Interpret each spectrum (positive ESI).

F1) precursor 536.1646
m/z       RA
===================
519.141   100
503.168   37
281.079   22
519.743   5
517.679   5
Reads as siloxane background ion. A better scan would help confirm this. Observed at 46.0 min.

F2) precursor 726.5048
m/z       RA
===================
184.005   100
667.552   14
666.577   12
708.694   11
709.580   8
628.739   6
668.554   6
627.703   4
Tentative composition C40H73NO8P+. Observed at 45.8 min.

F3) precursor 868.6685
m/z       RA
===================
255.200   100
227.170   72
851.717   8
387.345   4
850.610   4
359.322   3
Composition C46H94NO13+; not identified further. A better scan would help confirm this. Observed at 45.9 min.

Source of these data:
Source: Homo sapiens
MS platform: LTQ Orbitrap Velos
Study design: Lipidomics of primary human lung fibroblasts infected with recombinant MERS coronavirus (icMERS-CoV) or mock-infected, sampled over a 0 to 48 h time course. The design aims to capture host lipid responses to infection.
This injection: treatment: mock infection (control); time: 0 h; method: lipidomics LC-MS/MS, HSST3 column, positive mode; material: primary lung fibroblasts
Data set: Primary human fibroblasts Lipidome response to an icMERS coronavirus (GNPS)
